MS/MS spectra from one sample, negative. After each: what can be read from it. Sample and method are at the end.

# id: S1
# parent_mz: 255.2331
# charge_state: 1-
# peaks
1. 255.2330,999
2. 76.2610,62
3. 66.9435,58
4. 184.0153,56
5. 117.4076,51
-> Best ion formula, uncertain: C16H31O2-. A better scan would help confirm this. RT 9.7 min. Collision energy 77.

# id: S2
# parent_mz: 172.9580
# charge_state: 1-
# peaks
1. 154.9476,999 C2H3O4S2- loss of H2O
2. 76.9704,202 CHO2S- loss of CH4O3S
3. 131.9153,87
4. 58.6332,81
5. 56.1898,77
6. 49.3106,76
7. 157.5483,76
8. 70.4415,73
9. 46.6293,70
10. 156.6078,69
-> Ion formula C2H5O5S2-; adduct and structure open. A better scan would help confirm this. (p = 0.93). RT 9.7 min. Collision energy 77.

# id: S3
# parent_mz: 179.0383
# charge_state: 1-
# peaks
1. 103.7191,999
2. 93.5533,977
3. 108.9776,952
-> Best ion formula, uncertain: C6H11O4S-. A better scan would help confirm this. Some main peaks are unassigned, so the spectrum may be mixed. RT 9.7 min. Collision energy 77.

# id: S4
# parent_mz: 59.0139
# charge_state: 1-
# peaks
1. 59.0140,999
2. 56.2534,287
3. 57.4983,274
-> Ion formula C2H3O2-; adduct and structure open. A better scan would help confirm this. RT 9.8 min. Collision energy 77.

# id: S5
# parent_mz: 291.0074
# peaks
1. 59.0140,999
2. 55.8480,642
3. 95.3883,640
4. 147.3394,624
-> Ion formula C7H14Cl2N2O4P-; adduct and structure open. A better scan would help confirm this. Some main peaks are unassigned, so the spectrum may be mixed. RT 9.7 min. Collision energy 77.

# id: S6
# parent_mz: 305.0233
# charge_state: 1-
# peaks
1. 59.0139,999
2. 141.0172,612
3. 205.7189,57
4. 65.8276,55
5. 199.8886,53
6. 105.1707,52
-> Likely salt cluster ion: C8H12O8Na3-. A better scan would help confirm this. (p = 0.95). RT 9.7 min. Collision energy 77.

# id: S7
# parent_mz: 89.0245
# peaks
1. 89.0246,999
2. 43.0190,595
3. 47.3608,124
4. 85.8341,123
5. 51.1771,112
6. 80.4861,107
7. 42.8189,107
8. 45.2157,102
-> Ion formula C3H5O3-; adduct and structure open. A better scan would help confirm this. RT 9.7 min. Collision energy 77.

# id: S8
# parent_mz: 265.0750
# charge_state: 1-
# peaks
1. 59.0138,999 C2H3O2-
2. 169.5357,252
3. 74.7982,217
4. 78.2017,201
-> Best ion formula, uncertain: C10H17O6S-. A better scan would help confirm this. (p = 0.85). RT 9.7 min. Collision energy 77.

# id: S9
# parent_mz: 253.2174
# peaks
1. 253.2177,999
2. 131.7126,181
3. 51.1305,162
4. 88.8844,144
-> Ion formula C16H29O2-; adduct and structure open. A better scan would help confirm this. RT 9.8 min. Collision energy 77.

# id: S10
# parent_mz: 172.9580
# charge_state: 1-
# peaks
1. 154.9474,999 C2H3O4S2- loss of H2O
2. 76.9702,237 CHO2S- loss of CH4O3S
3. 40.2348,76
4. 41.1462,69
5. 141.4977,68
6. 52.7816,67
-> Ion formula C2H5O5S2-; adduct and structure open. A better scan would help confirm this. (p = 0.93). RT 9.7 min. Collision energy 77.

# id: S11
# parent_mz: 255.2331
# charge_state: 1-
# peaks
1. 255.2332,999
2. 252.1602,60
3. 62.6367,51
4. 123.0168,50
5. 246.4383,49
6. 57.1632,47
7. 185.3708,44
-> Best ion formula, uncertain: C16H31O2-. A better scan would help confirm this. RT 9.8 min. Collision energy 77.

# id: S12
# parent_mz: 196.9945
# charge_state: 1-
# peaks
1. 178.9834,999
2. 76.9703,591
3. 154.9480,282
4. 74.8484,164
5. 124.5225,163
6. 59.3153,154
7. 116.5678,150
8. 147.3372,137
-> Reads as inorganic or metal-containing ion. A better scan would help confirm this. (p = 0.78). RT 9.7 min. Collision energy 77.

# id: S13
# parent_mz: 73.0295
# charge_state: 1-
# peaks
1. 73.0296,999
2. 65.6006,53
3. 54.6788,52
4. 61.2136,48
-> Best ion formula, uncertain: C3H5O2-. A better scan would help confirm this. RT 9.7 min. Collision energy 77.

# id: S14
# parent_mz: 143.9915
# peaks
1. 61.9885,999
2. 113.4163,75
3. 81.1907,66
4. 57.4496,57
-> Likely salt cluster ion: C2H3NO5Na-. A better scan would help confirm this. (p = 0.95). RT 9.7 min. Collision energy 77.

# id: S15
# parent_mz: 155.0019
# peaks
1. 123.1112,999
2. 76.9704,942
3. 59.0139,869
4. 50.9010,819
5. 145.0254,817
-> Best ion formula, uncertain: C3H7O5S-. A better scan would help confirm this. RT 9.7 min. Collision energy 77.

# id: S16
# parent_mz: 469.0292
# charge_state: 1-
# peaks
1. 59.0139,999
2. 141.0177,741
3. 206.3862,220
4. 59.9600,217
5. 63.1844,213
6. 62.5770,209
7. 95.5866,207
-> Likely salt cluster ion: C12H18O12Na5-. A better scan would help confirm this. (p = 0.90). RT 9.7 min. Collision energy 77.

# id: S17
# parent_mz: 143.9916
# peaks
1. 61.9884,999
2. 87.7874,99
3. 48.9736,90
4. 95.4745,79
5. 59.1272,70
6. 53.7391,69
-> Likely salt cluster ion: C2H3NO5Na-. A better scan would help confirm this. (p = 0.95). RT 9.8 min. Collision energy 77.

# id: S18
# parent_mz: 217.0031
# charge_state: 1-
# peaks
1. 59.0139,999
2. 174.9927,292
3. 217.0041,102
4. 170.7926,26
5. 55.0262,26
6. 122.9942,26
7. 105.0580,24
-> Candidate ion formulas, none certain: C4H11O6P2- (score 0.39, explains 78%). Precursor loses C2H2O to 174.9927. RT 9.7 min. Collision energy 77.

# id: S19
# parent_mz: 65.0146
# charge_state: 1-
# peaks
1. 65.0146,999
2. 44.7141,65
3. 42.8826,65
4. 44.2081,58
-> Best ion formula, uncertain: C3HN2-. A better scan would help confirm this. RT 9.7 min. Collision energy 77.

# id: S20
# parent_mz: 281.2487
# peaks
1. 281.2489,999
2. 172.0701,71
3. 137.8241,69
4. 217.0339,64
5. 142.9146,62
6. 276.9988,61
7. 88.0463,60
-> Best ion formula, uncertain: C18H33O2-. RT 9.7 min. Collision energy 77.

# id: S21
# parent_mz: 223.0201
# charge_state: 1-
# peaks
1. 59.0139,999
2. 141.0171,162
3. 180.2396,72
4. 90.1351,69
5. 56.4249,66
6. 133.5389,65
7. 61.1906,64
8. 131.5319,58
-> Likely salt cluster ion: C6H9O6Na2-. (p = 0.97). RT 9.8 min. Collision energy 77.

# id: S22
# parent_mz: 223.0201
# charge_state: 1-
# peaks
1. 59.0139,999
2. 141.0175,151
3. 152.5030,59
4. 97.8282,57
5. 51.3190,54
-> Likely salt cluster ion: C6H9O6Na2-. (p = 0.97). RT 9.7 min. Collision energy 77.

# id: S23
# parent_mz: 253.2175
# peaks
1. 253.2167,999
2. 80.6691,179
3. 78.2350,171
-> Ion formula C16H29O2-; adduct and structure open. A better scan would help confirm this. RT 9.7 min. Collision energy 77.

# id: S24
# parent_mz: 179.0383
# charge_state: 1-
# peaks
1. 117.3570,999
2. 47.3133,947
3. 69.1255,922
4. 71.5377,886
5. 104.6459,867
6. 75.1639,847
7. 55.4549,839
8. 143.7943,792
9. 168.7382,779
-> Best ion formula, uncertain: C6H11O4S-. A better scan would help confirm this. Some main peaks are unassigned, so the spectrum may be mixed. RT 9.7 min. Collision energy 77.

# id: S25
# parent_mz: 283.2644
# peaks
1. 283.2650,999 C18H35O2- (precursor)
2. 59.0140,719 C2H3O2-
3. 201.0267,412
4. 61.9590,154
5. 125.8678,148
-> Ion C18H35O2-, likely [M-H]- of C18H36O2; structure open. (p = 0.78) The spectrum may be mixed. RT 9.7 min. Collision energy 77.
Chance of each structure for C18H36O2 [M-H]-: Palmityl acetate, CCCCCCCCCCCCCCCCOC(C)=O: 0.34 | something else: 0.66

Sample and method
Species: Escherichia coli
Mass spectrometer: Thermo Orbitrap Exploris 240
Preparation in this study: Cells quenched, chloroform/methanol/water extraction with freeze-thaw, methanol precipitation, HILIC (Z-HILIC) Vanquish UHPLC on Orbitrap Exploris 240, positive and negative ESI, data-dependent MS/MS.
Time: 2 h
Material: bacterial cell pellet
Treatment: untreated growth control
Strain: clinical isolate
Sample metadata: timepoint: 2h
Title: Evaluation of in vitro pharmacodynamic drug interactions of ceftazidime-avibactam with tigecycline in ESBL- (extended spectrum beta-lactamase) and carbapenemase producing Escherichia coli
